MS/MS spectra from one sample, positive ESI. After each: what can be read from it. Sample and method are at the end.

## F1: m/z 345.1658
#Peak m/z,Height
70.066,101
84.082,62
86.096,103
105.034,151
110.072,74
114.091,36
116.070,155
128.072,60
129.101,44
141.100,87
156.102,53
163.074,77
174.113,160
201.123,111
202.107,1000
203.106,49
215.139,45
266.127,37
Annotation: By mass alone: 156.102 C8H14NO2+, 116.070 C5H10NO2+, 86.096 C5H12N+. Formula: undetermined. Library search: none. Retention time: 137 s.

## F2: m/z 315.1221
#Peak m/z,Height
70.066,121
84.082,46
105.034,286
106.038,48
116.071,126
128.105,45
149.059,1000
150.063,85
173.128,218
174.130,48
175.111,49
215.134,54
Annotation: By mass alone: 116.071 C5H10NO2+, 70.066 C4H8N+. Formula: undetermined. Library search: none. Retention time: 99 s.

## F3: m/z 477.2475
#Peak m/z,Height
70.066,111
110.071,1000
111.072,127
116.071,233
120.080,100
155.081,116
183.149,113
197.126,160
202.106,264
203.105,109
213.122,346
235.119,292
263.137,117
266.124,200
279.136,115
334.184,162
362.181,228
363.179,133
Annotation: By mass alone: 120.080 C8H10N+, 110.071 C5H8N3+, 70.066 C4H8N+. Formula: undetermined. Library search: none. Retention time: 157 s.

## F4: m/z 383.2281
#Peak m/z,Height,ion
70.066,270,C4H8N+
84.045,154,C4H6NO+
101.071,134,C4H9N2O+
110.071,1000,C5H8N3+
127.087,171,C6H11N2O+
155.091,432,
183.148,88,C10H19N2O+
207.123,129,C10H15N4O+
217.117,134,C9H17N2O4+
229.154,261,C11H21N2O3+
235.119,259,C11H15N4O2+
237.124,105,
249.097,211,
259.134,186,
266.124,501,
267.125,86,
315.150,117,
363.178,215,
Annotation: Best ion formula, uncertain: C18H31N4O5+. Retention time: 148 s.

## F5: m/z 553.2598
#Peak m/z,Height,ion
116.070,119,C5H10NO2+
164.107,138,C10H14NO+
170.080,90,C8H12NO3+
212.130,60,
213.130,68,
228.122,148,C11H18NO4+
229.154,270,C11H21N2O3+
230.139,225,C11H20NO4+
307.165,1000,
308.169,214,
337.176,119,
355.186,277,C17H27N2O6+
356.189,85,
373.196,221,C17H29N2O7+
392.192,178,C20H28N2O6+•
517.239,312,C23H37N2O11+ loss of 2 H2O
518.242,63,
535.245,70,
Annotation: Best ion formula, uncertain: C23H41N2O13+. Retention time: 101 s.

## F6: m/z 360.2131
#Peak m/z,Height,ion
70.064,52,C4H8N+
84.045,285,C4H6NO+
86.097,558,C5H12N+
102.055,382,C4H8NO2+
105.033,108,C7H5O+
110.070,156,C5H8N3+
116.070,192,C5H10NO2+
118.085,116,
129.066,248,C5H9N2O2+
129.101,68,C6H13N2O+
163.074,220,C10H11O2+
169.136,53,
170.117,288,C9H16NO2+
181.096,70,C9H13N2O2+
197.127,567,C10H17N2O2+
198.130,129,
213.122,54,
215.139,1000,C10H19N2O3+
Annotation: [M+H]+ of C16H29N3O6; a weak lead is Glu-Ile-Val, CCC(C)C(NC(=O)C(N)CCC(=O)O)C(=O)NC(C(=O)O)C(C)C or something close to it. Likely class: Polypeptides. Retention time: 129 s.
Ranked candidates for C16H29N3O6 [M+H]+: Glu-Ile-Val, CCC(C)C(NC(=O)C(N)CCC(=O)O)C(=O)NC(C(=O)O)C(C)C (34%); Glu-Leu-Val, CC(C)CC(NC(=O)C(N)CCC(=O)O)C(=O)NC(C(=O)O)C(C)C (9%); not listed (57%)

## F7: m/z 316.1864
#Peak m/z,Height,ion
70.066,197,C4H8N+
86.096,148,C5H12N+
105.033,471,C7H5O+
116.071,390,C5H10NO2+
149.059,1000,C9H9O2+
150.064,118,
169.134,57,C9H17N2O+
173.128,492,C8H17N2O2+
216.122,46,C10H18NO4+
Annotation: [M+H]+ of C14H25N3O5; a weak lead is Leu-Ser-Pro, CC(C)CC(N)C(=O)NC(CO)C(=O)N1CCCC1C(=O)O or something close to it. Retention time: 101 s.
Ranked candidates for C14H25N3O5 [M+H]+: Ser-Ile-Pro, CCC(C)C(NC(=O)C(N)CO)C(=O)N1CCCC1C(=O)O (10%); Ser-Leu-Pro, CC(C)CC(NC(=O)C(N)CO)C(=O)N1CCCC1C(=O)O (7%); Leu-Ser-Pro, CC(C)CC(N)C(=O)NC(CO)C(=O)N1CCCC1C(=O)O (5%); not listed (78%)

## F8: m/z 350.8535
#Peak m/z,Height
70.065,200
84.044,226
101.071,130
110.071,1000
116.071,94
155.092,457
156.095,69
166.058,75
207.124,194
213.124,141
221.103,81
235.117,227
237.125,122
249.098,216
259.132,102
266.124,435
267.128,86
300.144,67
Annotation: By mass alone: 116.071 C5H10NO2+, 110.071 C5H8N3+, 101.071 C4H9N2O+, 84.044 C4H6NO+, 70.065 C4H8N+. Formula: undetermined. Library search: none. Retention time: 150 s.

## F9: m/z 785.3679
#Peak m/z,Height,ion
84.081,81,C5H10N+
203.102,314,C8H15N2O4+
240.134,216,C11H18N3O3+
339.202,122,
351.167,116,
369.176,184,
466.197,71,C13H32N5O13+
484.205,421,
485.208,105,
537.265,107,
555.275,434,
556.281,108,
565.263,108,
583.272,968,
584.276,326,
585.276,81,
613.256,95,
785.368,1000,C33H53N8O14+ precursor
Annotation: C33H53N8O14+; most likely C33H52N8O14 as [M+H]+. No structure assigned. Retention time: 131 s.
Ranked candidates for C33H52N8O14 [M+H]+: CC(C)C(NC(=O)C(CC(=O)O)NC(=O)C(CCC(=O)O)NC(=O)C(CCCCN)NC(=O)C1CCC(=O)N1)C(=O)N1CCCC1C(=O)NC(CO)C(=O)O (in silico) (17%); not listed (83%)

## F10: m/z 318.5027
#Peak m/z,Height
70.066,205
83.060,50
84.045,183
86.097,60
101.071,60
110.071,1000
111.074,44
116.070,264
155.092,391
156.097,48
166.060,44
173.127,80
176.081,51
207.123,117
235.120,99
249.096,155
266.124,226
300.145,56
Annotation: By mass alone: 116.070 C5H10NO2+, 110.071 C5H8N3+, 101.071 C4H9N2O+, 86.097 C5H12N+, 84.045 C4H6NO+. Formula: undetermined. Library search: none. Retention time: 142 s.

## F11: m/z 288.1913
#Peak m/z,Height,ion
69.071,64,
70.066,46,
72.081,81,C4H10N+
86.097,1000,C5H12N+
87.100,36,
116.070,161,C5H10NO2+
118.086,203,C5H12NO2+
129.102,264,C6H13N2O+
143.117,179,C7H15N2O+
157.095,21,
171.112,35,
175.107,140,C7H15N2O3+
Annotation: [M+H]+ of C13H25N3O4; a weak lead is Ile-Gly-Val, CCC(C)C(N)C(=O)NCC(=O)NC(C(=O)O)C(C)C or something close to it. Likely class: Polypeptides. Retention time: 144 s.
Ranked candidates for C13H25N3O4 [M+H]+: Ile-Gly-Val, CCC(C)C(N)C(=O)NCC(=O)NC(C(=O)O)C(C)C (56%); Leu-Gly-Val, CC(C)CC(N)C(=O)NCC(=O)NC(C(=O)O)C(C)C (6%); not listed (38%)

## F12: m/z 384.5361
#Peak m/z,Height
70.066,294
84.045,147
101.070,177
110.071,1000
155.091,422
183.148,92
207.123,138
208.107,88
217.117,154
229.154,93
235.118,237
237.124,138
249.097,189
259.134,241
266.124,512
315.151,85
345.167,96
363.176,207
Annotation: By mass alone: 110.071 C5H8N3+, 101.070 C4H9N2O+, 84.045 C4H6NO+. Formula: undetermined. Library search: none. Retention time: 149 s.

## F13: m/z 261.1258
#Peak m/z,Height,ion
70.066,149,
103.053,149,C8H7+
107.049,535,C7H7O+
113.072,99,
116.071,187,C5H10NO2+
119.049,111,C8H7O+
120.081,1000,C8H10N+
136.075,335,C8H10NO+
137.077,64,
142.065,110,C10H8N+
149.011,75,
154.075,125,
155.083,105,
160.073,57,
168.067,90,
170.059,161,C11H8NO+ loss of C3H9NO2
188.069,78,C11H10NO2+ loss of C3H7NO
261.127,65,
Annotation: [M+H]+ of C14H16N2O3; a weak lead is cyclo(tyrosyl-prolyl), O=C1NC(Cc2ccc(O)cc2)C(=O)N2CCCC12 or something close to it. Retention time: 114 s.
Ranked candidates for C14H16N2O3 [M+H]+: cyclo(tyrosyl-prolyl), O=C1NC(Cc2ccc(O)cc2)C(=O)N2CCCC12 (19%); not listed (81%)

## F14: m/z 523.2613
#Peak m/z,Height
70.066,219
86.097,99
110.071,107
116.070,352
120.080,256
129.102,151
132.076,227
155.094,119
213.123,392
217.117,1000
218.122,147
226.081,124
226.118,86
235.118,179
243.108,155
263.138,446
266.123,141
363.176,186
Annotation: By mass alone: 120.080 C8H10N+, 116.070 C5H10NO2+, 110.071 C5H8N3+, 86.097 C5H12N+. Formula: undetermined. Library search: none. Retention time: 151 s.

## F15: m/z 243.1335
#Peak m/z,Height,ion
70.065,83,C4H8N+
84.045,1000,C4H6NO+
85.049,45,
86.097,898,C5H12N+
105.068,39,
120.081,258,C8H10N+
123.025,59,
129.065,39,
130.050,60,C5H8NO3+
132.102,197,C6H14NO2+
139.057,38,
149.040,48,
152.107,45,C9H14NO+ loss of C2H5NO3
166.069,42,
197.129,53,
200.106,52,
227.084,153,
228.100,49,
Annotation: C11H19N2O4+; most likely C11H18N2O4 as [M+H]+. No structure assigned. Likely class: Carboxylic acids and derivatives. This scan alone may not settle the call. Retention time: 157 s.
Ranked candidates for C11H18N2O4 [M+H]+: Pyroglutamylleucine, CC(C)CC(NC(=O)C1CCC(=O)N1)C(=O)O (21%); not listed (79%)

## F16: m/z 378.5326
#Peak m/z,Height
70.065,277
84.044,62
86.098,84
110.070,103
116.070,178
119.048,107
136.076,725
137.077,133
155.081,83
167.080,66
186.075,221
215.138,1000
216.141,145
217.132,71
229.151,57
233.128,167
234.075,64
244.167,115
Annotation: By mass alone: 155.081 C7H11N2O2+, 136.076 C8H10NO+, 116.070 C5H10NO2+, 84.044 C4H6NO+, 70.065 C4H8N+. Formula: undetermined. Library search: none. Retention time: 150 s.

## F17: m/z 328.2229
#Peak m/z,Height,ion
70.066,489,
71.070,21,
72.082,109,
86.096,141,C5H12N+
98.060,42,C5H8NO+
105.033,43,C7H5O+
110.071,27,
116.070,61,C5H10NO2+
132.102,25,
149.059,79,C9H9O2+
169.133,85,C9H17N2O+
183.149,156,C10H19N2O+
197.128,50,C10H17N2O2+
211.142,33,
215.138,462,C10H19N2O3+
216.140,27,
229.154,1000,C11H21N2O3+ loss of C5H9NO
230.157,104,
Annotation: [M+H]+ of C16H29N3O4; a weak lead is Diprotin B, CC(C)CC(NC(=O)C1CCCN1C(=O)C(N)C(C)C)C(=O)O or something close to it. Likely class: Carboxylic acids and derivatives. Retention time: 156 s.
Ranked candidates for C16H29N3O4 [M+H]+: Diprotin B, CC(C)CC(NC(=O)C1CCCN1C(=O)C(N)C(C)C)C(=O)O (30%); CCC(C)C(NC(=O)C1CCCN1C(=O)C(N)C(C)C)C(=O)O (11%); not listed (59%)

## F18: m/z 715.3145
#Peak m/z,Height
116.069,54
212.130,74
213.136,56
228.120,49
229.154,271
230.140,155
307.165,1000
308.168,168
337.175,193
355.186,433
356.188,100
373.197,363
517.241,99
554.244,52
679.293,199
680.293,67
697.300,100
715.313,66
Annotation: Losses from the precursor: 2 H2O to 679.293. Formula candidates: C39H47N4O7S+ (97% of fragment height). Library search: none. Retention time: 83 s.

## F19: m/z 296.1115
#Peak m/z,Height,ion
91.053,126,C7H7+
103.052,83,
105.069,120,C8H9+
119.072,322,C8H9N+•
120.080,296,C8H10N+
130.064,613,C9H8N+
132.078,88,
158.061,77,
162.091,292,C10H12NO+
163.093,62,
168.078,64,
170.095,111,C12H12N+
176.071,72,
186.089,143,
188.107,98,C12H14NO+
222.112,89,C12H16NO3+ loss of C2H2O3
250.107,1000,C13H16NO4+ loss of CH2O2
251.107,65,
Annotation: C14H18NO6+; most likely C14H17NO6 as [M+H]+. No structure assigned. Likely class: Carboxylic acids and derivatives. Retention time: 84 s.
Ranked candidates for C14H17NO6 [M+H]+: 2-[[(1R)-1-carboxy-2-phenylethyl]amino]pentanedioic acid, O=C(O)CCC(NC(Cc1ccccc1)C(=O)O)C(=O)O (11%); not listed (89%)

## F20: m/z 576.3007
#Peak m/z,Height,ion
101.071,121,C4H9N2O+
110.071,215,C5H8N3+
116.070,314,C5H10NO2+
120.081,222,C8H10N+
155.092,200,C6H11N4O+
215.138,128,C10H19N2O3+
217.119,828,C10H13N6+
218.121,107,
231.113,150,C13H15N2O2+
235.118,401,C11H15N4O2+
249.099,109,
259.136,131,
263.138,414,C14H19N2O3+
266.124,343,
314.170,1000,C14H24N3O5+
315.167,172,
363.177,390,C18H25N3O5+•
500.237,160,
Annotation: Best ion formula, uncertain: C23H42N7O10+. This spectrum alone may not be enough to confirm it. Retention time: 150 s.

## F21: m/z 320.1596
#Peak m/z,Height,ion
70.066,973,C4H8N+
83.061,69,C4H7N2+
84.044,148,C4H6NO+
86.097,77,C5H12N+
110.071,995,C5H8N3+
116.070,130,C5H10NO2+
120.080,174,C8H10N+
127.086,1000,C6H11N2O+
128.089,84,
155.088,335,
156.100,75,
166.085,61,C9H12NO2+
181.097,81,C9H13N2O2+
207.124,82,
221.103,61,
249.096,96,
263.137,385,C14H19N2O3+ loss of C2H3NO
266.125,117,C13H18N2O4+•
Annotation: Likely Gly-Pro-Phe, NCC(=O)N1CCCC1C(=O)NC(Cc1ccccc1)C(=O)O or a close isomer (C16H21N3O4, [M+H]+). Likely class: Polypeptides. Retention time: 149 s.
Ranked candidates for C16H21N3O4 [M+H]+: Gly-Pro-Phe, NCC(=O)N1CCCC1C(=O)NC(Cc1ccccc1)C(=O)O (75%); not listed (25%)

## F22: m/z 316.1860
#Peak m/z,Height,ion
70.065,149,C4H8N+
72.081,44,C4H10N+
86.097,423,C5H12N+
105.034,396,C7H5O+
106.037,44,
110.100,42,
116.070,410,C5H10NO2+
128.106,90,C7H14NO+
130.049,48,C5H8NO3+
142.087,59,C7H12NO2+
149.013,47,
149.059,782,C9H9O2+
150.063,96,
173.129,1000,C8H17N2O2+
174.128,61,C12H16N+
Annotation: [M+H]+ of C14H25N3O5; a weak lead is Leu-Ser-Pro, CC(C)CC(N)C(=O)NC(CO)C(=O)N1CCCC1C(=O)O or something close to it. Retention time: 122 s.
Ranked candidates for C14H25N3O5 [M+H]+: Ser-Ile-Pro, CCC(C)C(NC(=O)C(N)CO)C(=O)N1CCCC1C(=O)O (10%); Ser-Leu-Pro, CC(C)CC(NC(=O)C(N)CO)C(=O)N1CCCC1C(=O)O (7%); Leu-Ser-Pro, CC(C)CC(N)C(=O)NC(CO)C(=O)N1CCCC1C(=O)O (5%); not listed (78%)

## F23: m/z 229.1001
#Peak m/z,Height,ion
70.066,56,
84.045,22,
125.070,466,C6H9N2O+
153.102,132,C8H13N2O+ loss of C2H4OS
158.098,44,
181.096,1000,C9H13N2O2+ loss of CH4S
182.100,63,
Annotation: [M+H]+ of C10H16N2O2S; a weak lead is cyclo(methionylpropyl), CSCCC1NC(=O)C2CCCN2C1=O or something close to it. Retention time: 146 s.
Ranked candidates for C10H16N2O2S [M+H]+: cyclo(methionylpropyl), CSCCC1NC(=O)C2CCCN2C1=O (60%); not listed (40%)

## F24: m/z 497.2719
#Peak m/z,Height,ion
70.066,87,C4H8N+
116.070,23,
127.086,284,C6H11N2O+
128.091,25,
133.059,86,
155.081,422,C7H11N2O2+
156.084,54,
183.148,31,
213.087,150,
213.123,22,
230.113,1000,C9H16N3O4+
231.115,118,
240.171,36,
250.153,44,
268.090,28,
268.164,24,
Annotation: [M+H]+ of C22H36N6O7; a weak lead is CCC(C)C(NC(=O)C1CCCN1C(=O)CN)C(=O)N1CCCC1C(=O)NC(CC(N)=O)C(=O)O or something close to it. Likely class: Polypeptides. Retention time: 140 s.
Ranked candidates for C22H36N6O7 [M+H]+: CCC(C)C(NC(=O)C1CCCN1C(=O)CN)C(=O)N1CCCC1C(=O)NC(CC(N)=O)C(=O)O (30%); CC(C)CC(NC(=O)C1CCCN1C(=O)CN)C(=O)N1CCCC1C(=O)NC(CC(N)=O)C(=O)O (in silico) (10%); not listed (60%)

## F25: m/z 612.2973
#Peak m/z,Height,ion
164.106,87,C10H14NO+
173.092,149,C7H13N2O3+
212.103,179,C9H14N3O3+
230.138,92,C11H20NO4+
249.122,142,C13H17N2O3+
253.118,569,C12H17N2O4+
254.121,87,
261.120,237,
283.127,101,C11H17N5O4+•
366.202,1000,C18H28N3O5+
367.205,301,
378.202,441,C19H28N3O5+
379.206,158,
396.212,378,C19H30N3O6+
397.216,88,
432.229,117,C14H34N5O10+
494.228,147,C25H30N6O5+•
565.263,210,
Annotation: Best ion formula, uncertain: C26H42N7O10+. This spectrum alone may not be enough to confirm it. Retention time: 152 s.

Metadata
Organism: Homo sapiens
Mass spectrometer: maXis
Study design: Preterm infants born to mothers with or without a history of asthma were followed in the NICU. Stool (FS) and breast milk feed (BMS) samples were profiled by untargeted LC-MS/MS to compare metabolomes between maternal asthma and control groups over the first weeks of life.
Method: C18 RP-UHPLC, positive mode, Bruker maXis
Material: milk feed
Clinical group: preterm infant
Title: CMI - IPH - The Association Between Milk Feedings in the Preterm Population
Keywords: human, preterm infant, breastmilk, fecal, IPH
Repository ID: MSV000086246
